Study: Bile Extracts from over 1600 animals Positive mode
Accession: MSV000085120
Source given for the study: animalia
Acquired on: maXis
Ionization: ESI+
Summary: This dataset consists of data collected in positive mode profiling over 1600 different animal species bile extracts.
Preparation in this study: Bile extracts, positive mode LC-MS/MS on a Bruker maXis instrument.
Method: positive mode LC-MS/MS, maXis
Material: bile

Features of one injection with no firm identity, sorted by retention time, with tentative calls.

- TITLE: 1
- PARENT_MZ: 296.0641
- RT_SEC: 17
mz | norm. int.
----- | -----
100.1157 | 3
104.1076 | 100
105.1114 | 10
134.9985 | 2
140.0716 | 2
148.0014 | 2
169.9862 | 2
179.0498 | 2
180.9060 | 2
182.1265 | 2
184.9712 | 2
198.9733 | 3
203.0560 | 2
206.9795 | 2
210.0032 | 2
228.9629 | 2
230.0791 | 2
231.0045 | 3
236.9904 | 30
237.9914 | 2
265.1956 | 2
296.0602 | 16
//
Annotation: Precursor loses C3H9N to 236.9904. By mass alone: 104.1076 C5H14NO+. Often a marker: 104.1076 (choline); isomers are possible.

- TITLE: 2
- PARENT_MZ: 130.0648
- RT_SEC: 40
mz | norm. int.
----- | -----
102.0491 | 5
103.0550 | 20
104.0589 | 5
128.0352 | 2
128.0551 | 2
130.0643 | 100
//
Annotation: Ion formula C9H8N+; adduct and structure open. A better scan would help confirm this.
Assigned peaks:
- 130.0643: precursor
- 103.0550: C8H7+ loss of HCN

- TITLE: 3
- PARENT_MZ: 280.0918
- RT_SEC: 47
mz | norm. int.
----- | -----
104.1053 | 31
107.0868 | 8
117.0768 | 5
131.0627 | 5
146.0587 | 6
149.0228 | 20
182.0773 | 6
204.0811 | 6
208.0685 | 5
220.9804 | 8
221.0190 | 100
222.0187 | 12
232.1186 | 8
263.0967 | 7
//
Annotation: Tentatively Glycero-3-phosphocholine, C[N+](C)(C)CCOP(=O)([O-])OCC(O)CO (C8H20NO6P, [M+Na]+). Likely class: Glycerophospholipids. A better scan would help confirm this.
Structure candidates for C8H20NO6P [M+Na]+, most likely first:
- Glycero-3-phosphocholine, C[N+](C)(C)CCOP(=O)([O-])OCC(O)CO (54%)
- beta-glycerylphosphocholine, C[N+](C)(C)CCOP(=O)([O-])OC(CO)CO (8%)
- something else (38%)
Assigned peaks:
- 221.0190: C5H11NaO6P+ loss of C3H9N

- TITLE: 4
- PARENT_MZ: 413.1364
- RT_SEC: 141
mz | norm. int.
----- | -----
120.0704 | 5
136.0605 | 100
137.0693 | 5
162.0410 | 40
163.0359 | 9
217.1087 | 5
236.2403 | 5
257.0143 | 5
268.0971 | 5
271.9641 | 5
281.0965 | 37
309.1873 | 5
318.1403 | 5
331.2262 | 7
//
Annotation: [M+H]+ of C15H20N6O8, probably N6-Threonylcarbamoyladenosine, CC(O)C(NC(=O)Nc1ncnc2c1ncn2C1OC(CO)C(O)C1O)C(=O)O. Likely class: Purine nucleosides.
Structure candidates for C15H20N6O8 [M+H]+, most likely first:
- N6-Threonylcarbamoyladenosine, CC(O)C(NC(=O)Nc1ncnc2c1ncn2C1OC(CO)C(O)C1O)C(=O)O (74%)
- something else (26%)
Assigned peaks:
- 281.0965: C9H17N2O8+ loss of C6H4N4
- 257.0143: C7H5N4O7+ loss of C8H16N2O
- 217.1087: C11H13N4O+ loss of C4H8N2O7
- 162.0410: C6H4N5O+

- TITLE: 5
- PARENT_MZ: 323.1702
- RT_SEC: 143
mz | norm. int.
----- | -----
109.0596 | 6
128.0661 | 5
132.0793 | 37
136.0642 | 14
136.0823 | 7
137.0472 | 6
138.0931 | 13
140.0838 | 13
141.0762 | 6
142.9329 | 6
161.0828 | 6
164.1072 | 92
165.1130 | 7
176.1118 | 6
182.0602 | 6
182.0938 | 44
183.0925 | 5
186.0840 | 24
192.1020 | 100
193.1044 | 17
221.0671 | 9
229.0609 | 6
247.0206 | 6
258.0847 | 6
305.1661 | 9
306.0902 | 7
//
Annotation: Tentative formulas, best first: C15H23N4O4+, score 0.16. By mass alone: 141.0762 C5H9N4O+.

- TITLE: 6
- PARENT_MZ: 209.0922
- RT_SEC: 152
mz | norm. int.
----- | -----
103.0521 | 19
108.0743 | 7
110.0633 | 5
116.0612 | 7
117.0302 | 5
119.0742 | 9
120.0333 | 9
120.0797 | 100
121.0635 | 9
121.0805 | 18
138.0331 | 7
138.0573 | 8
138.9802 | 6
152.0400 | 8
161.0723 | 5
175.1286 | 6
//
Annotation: Best ion formula, uncertain: C10H13N2O3+. This ion alone may not settle the call.
Assigned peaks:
- 121.0635: C8H9O+ loss of C2H4N2O2
- 120.0797: C8H10N+ loss of C2H3NO3
- 117.0302: C3H5N2O3+ loss of C7H8

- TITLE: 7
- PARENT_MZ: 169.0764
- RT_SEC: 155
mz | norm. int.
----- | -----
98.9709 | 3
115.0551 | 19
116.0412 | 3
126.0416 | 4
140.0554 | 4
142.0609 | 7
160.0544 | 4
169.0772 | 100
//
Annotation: Ion formula C11H9N2+; adduct and structure open. A better scan would help confirm this.

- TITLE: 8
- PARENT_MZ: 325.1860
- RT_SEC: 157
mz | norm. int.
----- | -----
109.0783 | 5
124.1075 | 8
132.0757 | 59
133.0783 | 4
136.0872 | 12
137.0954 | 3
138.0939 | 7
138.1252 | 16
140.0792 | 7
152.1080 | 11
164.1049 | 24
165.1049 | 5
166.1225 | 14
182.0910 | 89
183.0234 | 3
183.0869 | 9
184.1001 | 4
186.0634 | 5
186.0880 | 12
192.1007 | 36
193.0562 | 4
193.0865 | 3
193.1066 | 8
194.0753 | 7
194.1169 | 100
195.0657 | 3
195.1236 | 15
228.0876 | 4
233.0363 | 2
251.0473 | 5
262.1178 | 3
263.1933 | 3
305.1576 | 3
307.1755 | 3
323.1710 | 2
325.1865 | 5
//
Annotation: Tentative formulas, best first: C15H25N4O4+, score 0.38. By mass alone: 152.1080 C9H14NO+.

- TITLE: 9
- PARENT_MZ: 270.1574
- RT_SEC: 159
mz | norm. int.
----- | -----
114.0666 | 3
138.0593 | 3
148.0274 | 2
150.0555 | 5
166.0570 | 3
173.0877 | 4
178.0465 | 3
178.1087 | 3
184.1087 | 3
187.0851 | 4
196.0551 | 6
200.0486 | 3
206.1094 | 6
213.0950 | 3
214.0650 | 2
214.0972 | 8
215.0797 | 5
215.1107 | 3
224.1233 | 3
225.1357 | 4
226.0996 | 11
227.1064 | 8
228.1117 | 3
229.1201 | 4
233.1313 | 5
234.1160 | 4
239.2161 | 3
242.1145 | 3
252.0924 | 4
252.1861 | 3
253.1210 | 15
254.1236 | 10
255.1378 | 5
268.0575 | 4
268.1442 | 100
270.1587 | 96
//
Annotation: Tentative formulas, best first: C16H20N3O+, score 0.59. If right, neutral C16H19N3O, [M+H]+. Assuming C16H20N3O+: assigned ions: 214.0972 C12H12N3O+, 187.0851 C11H11N2O+.

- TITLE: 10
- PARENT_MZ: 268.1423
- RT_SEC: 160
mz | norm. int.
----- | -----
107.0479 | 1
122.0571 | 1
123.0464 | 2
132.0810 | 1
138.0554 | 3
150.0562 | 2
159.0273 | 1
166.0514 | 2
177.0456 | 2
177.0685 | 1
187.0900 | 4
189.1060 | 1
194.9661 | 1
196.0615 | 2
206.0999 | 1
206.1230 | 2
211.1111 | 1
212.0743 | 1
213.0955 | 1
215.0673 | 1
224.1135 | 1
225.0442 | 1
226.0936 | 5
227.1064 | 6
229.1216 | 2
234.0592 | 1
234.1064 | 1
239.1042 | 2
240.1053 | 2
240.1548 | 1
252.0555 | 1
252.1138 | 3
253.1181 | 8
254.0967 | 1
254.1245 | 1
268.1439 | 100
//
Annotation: Best ion formula, uncertain: C16H18N3O+. A better scan would help confirm this.

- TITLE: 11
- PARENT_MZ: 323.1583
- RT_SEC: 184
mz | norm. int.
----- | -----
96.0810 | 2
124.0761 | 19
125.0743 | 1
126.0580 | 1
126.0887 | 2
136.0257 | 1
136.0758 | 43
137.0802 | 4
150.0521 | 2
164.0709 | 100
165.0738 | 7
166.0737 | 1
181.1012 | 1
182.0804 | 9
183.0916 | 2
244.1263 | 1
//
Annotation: Best ion formula, uncertain: C16H23N2O5+.
Assigned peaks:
- 182.0804: C9H12NO3+ loss of C7H11NO2
- 164.0709: C9H10NO2+ loss of C7H13NO3
- 136.0758: C8H10NO+ loss of C8H13NO4
- 124.0761: C7H10NO+ loss of C9H13NO4

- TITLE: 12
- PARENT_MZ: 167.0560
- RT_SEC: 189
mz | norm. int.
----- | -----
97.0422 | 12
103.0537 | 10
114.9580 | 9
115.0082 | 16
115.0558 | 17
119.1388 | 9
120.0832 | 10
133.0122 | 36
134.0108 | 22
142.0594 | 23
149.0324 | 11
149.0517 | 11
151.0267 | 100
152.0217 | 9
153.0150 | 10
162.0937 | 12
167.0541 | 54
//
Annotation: Best ion formula, uncertain: C5H11O6+. A better scan would help confirm this. Much of the strong signal is not assigned to this ion.

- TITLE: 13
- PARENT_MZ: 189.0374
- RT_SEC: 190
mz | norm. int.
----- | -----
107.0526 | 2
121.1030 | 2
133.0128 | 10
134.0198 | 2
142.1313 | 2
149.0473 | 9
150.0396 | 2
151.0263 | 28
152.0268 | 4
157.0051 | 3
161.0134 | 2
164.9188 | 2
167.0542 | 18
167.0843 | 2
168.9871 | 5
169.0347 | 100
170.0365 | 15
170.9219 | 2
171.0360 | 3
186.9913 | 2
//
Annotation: Best ion formula, uncertain: C5H10NaO6+. This ion alone may not settle the call. Much of the strong signal is not assigned to this ion.

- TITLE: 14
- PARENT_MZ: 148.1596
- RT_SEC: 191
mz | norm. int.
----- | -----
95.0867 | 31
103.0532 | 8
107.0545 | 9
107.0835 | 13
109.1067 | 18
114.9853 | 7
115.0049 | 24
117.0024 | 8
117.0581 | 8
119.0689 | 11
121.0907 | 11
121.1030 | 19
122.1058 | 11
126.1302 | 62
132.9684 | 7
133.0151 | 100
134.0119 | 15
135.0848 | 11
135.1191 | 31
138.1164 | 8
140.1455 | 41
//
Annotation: Not annotated.

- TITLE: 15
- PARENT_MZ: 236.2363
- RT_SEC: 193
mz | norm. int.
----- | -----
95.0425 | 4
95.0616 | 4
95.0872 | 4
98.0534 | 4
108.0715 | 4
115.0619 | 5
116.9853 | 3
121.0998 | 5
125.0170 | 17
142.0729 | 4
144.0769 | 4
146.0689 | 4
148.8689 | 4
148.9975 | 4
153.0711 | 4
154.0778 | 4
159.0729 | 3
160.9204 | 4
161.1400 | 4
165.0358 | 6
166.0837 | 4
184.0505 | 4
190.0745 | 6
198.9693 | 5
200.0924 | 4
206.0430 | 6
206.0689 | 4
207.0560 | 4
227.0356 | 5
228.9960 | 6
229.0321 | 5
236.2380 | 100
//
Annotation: No annotation.

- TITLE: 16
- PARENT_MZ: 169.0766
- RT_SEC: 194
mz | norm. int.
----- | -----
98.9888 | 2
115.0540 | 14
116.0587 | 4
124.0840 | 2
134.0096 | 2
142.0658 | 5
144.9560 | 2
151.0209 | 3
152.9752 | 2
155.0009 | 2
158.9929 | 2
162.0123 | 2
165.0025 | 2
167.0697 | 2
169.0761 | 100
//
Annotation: Likely formula C11H8N2 ([M+H]+, ion C11H9N2+).
